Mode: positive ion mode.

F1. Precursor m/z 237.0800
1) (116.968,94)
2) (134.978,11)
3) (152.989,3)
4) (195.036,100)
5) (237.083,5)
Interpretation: Reads as calcium adduct ion (CaC8H21O3S+). Confidence 0.93. Eluted at 29.7 min.

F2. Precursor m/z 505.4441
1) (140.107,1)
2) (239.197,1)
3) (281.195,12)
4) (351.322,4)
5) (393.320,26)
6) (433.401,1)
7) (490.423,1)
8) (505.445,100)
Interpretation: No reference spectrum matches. Tentative formulas, best first: C29H61O6+ (74% of fragment height). Top candidate: [M+H]+ of C29H60O6. Assuming C29H61O6+: assigned ions: 393.320 C21H45O6+, 281.195 C13H29O6+. Eluted at 29.6 min.

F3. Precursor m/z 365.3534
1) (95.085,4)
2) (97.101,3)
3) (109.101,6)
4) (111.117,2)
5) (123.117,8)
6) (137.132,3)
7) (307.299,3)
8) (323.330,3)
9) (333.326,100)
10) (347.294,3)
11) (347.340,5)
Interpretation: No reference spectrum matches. Tentative formulas, best first: C23H45N2O+ (93% of fragment height). Top candidate: [M+H]+ of C23H44N2O. Assuming C23H45N2O+: fragment formulas: 347.340 C23H43N2+, 333.326 C22H41N2+, 123.117 C9H15+, 109.101 C8H13+. Eluted at 30.6 min.

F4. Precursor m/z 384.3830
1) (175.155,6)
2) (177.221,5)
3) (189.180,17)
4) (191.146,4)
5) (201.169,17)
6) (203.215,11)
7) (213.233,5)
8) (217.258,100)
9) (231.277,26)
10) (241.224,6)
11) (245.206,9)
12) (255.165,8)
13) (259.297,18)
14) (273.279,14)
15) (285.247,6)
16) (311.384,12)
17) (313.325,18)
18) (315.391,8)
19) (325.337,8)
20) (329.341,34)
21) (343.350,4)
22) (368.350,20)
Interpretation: Best ion formula, uncertain: C24H50NO2+. Much of the strong signal is not assigned to this ion. Eluted at 30.0 min.

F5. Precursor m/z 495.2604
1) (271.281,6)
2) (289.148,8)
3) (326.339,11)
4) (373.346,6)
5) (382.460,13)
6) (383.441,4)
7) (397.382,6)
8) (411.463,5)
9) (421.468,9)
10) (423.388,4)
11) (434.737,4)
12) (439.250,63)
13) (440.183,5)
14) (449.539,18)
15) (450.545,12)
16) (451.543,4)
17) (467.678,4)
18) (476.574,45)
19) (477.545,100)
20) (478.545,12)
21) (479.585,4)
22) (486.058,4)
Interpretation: Best ion formula, uncertain: C28H41NaO4P+. This ion alone may not settle the call. Eluted at 30.3 min.

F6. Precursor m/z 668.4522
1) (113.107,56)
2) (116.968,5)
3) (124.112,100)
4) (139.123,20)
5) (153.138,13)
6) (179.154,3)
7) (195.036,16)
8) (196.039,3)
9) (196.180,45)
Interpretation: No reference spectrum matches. No formula scored well. Fragments with one fitting formula: 153.138 C9H17N2+, 139.123 C8H15N2+, 124.112 C8H14N+, 113.107 C6H13N2+. Eluted at 30.2 min.

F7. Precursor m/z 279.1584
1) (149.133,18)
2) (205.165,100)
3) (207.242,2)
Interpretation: Best ion formula, uncertain: C16H23O4+. Much of the strong signal is not assigned to this ion. Eluted at 30.8 min.

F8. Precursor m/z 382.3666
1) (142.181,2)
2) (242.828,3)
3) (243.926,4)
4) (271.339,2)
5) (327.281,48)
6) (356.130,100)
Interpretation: Best ion formula, uncertain: C24H48NO2+. A better scan would help confirm this. Much of the strong signal is not assigned to this ion. Eluted at 29.7 min.

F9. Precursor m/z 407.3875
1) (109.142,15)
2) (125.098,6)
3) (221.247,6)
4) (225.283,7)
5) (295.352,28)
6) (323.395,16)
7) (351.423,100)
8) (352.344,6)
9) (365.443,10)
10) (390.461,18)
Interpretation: Best ion formula, uncertain: C27H51O2+. A better scan would help confirm this. Much of the strong signal is not assigned to this ion. Eluted at 30.0 min.

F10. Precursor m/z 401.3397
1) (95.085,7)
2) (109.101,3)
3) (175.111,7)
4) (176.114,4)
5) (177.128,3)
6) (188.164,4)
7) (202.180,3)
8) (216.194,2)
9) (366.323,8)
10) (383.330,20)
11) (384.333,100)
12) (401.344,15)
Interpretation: Ion formula C27H45O2+; adduct and structure open. Much of the strong signal is not assigned to this ion. Eluted at 30.2 min.

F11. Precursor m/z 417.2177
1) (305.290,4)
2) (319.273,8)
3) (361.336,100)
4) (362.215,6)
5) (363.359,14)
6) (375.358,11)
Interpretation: Best ion formula, uncertain: C23H33N2O3S+. Much of the strong signal is not assigned to this ion. Eluted at 30.1 min.

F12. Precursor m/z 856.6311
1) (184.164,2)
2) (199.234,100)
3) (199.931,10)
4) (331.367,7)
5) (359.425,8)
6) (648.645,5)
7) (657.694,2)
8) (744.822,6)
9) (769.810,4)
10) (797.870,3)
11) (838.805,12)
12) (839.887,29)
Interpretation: Best ion formula, uncertain: C44H90NO14+. A better scan would help confirm this. Much of the strong signal is not assigned to this ion. Eluted at 30.1 min.

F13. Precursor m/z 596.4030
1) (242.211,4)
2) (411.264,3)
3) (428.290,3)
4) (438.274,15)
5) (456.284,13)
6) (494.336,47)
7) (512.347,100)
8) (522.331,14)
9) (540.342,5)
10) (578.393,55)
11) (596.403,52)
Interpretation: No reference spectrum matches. Tentative formulas, best first: C35H54N3O5+ (100% of fragment height). Top candidate: [M+H]+ of C35H53N3O5. Assuming C35H54N3O5+: main product ions: 578.393 C35H52N3O4+, 540.342 C31H46N3O5+, 522.331 C31H44N3O4+, 512.347 C30H46N3O4+, 494.336 C30H44N3O3+, 456.284 C26H38N3O4+, 438.274 C26H36N3O3+. Neutral losses: H2O to 578.393. Eluted at 29.8 min.

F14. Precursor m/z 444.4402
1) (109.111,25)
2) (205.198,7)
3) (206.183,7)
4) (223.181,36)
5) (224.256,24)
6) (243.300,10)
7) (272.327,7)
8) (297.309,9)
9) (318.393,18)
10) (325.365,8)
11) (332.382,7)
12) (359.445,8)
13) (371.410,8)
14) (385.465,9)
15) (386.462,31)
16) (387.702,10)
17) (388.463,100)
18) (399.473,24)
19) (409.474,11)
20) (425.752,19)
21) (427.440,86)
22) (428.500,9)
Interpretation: Best ion formula, uncertain: C27H58NO3+. A better scan would help confirm this. Much of the strong signal is not assigned to this ion. Eluted at 30.0 min.

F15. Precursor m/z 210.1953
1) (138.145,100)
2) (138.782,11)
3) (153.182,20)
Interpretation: Ion formula C12H24N3+; adduct and structure open. A better scan would help confirm this. Much of the strong signal is not assigned to this ion. Eluted at 30.4 min.

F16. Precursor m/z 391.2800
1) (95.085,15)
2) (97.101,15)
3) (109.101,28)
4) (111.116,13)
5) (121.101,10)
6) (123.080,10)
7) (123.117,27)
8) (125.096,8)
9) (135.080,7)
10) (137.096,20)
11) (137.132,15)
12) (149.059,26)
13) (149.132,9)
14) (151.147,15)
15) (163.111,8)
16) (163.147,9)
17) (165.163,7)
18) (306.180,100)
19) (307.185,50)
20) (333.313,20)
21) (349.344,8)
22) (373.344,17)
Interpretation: Likely formula C22H40O4 ([M+Na]+, ion C22H40NaO4+). Confidence 0.74. Eluted at 29.9 min.
Peaks:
  165.163 C12H21+
  163.147 C12H19+
  163.111 C11H15O+
  151.147 C11H19+
  149.132 C11H17+
  149.059 C9H9O2+
  137.132 C10H17+
  137.096 C9H13O+
  135.080 C9H11O+
  125.096 C8H13O+
  123.117 C9H15+
  123.080 C8H11O+
  121.101 C9H13+
  111.116 C8H15+
  109.101 C8H13+
  97.101 C7H13+
  95.085 C7H11+

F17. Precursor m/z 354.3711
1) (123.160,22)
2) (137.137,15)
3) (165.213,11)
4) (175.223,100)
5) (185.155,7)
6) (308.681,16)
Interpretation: Best ion formula, uncertain: C23H48NO+. A better scan would help confirm this. Much of the strong signal is not assigned to this ion. Eluted at 29.8 min.

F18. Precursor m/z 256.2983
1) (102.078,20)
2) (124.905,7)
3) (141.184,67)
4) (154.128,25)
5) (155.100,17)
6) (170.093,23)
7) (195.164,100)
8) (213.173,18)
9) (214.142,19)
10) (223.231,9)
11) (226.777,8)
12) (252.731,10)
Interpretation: Best ion formula, uncertain: C17H38N+. Much of the strong signal is not assigned to this ion. Eluted at 30.4 min.

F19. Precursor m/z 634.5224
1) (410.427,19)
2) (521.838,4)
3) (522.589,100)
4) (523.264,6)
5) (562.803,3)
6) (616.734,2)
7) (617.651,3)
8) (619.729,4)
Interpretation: Reads as inorganic or metal-containing ion. A better scan would help confirm this. Confidence 0.78. Eluted at 30.0 min.

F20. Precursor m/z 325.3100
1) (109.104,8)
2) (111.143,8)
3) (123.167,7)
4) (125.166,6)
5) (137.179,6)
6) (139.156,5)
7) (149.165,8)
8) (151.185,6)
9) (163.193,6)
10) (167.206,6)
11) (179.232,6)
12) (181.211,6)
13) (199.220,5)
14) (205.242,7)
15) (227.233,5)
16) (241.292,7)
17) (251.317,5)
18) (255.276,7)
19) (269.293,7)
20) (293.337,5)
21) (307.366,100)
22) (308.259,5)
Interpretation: Ion formula C21H41O2+; adduct and structure open. A better scan would help confirm this. Much of the strong signal is not assigned to this ion. Eluted at 29.6 min.

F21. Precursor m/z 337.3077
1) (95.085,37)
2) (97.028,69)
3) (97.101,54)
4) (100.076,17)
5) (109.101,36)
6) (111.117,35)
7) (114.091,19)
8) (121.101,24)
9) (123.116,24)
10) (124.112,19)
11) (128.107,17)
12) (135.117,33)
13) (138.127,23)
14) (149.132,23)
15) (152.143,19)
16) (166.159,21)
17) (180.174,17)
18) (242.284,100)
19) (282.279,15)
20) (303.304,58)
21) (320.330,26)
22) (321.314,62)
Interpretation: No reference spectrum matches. No formula scored well. Fragments with one fitting formula: 149.132 C11H17+, 135.117 C10H15+, 124.112 C8H14N+, 123.116 C9H15+, 121.101 C9H13+, 111.117 C8H15+, 109.101 C8H13+, 97.101 C7H13+, 95.085 C7H11+. Eluted at 30.4 min.

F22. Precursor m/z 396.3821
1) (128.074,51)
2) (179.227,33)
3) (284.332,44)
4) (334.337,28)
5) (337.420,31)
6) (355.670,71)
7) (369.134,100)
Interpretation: Best ion formula, uncertain: C25H50NO2+. Much of the strong signal is not assigned to this ion. Eluted at 30.7 min.

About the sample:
Sample origin: Homo sapiens
MS platform: LTQ Orbitrap Velos
Preparation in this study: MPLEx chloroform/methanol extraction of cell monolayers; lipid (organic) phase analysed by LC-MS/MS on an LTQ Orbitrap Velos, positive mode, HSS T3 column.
Treatment: mock infection
Time: 0 h
Material: primary human airway epithelial cells
Method: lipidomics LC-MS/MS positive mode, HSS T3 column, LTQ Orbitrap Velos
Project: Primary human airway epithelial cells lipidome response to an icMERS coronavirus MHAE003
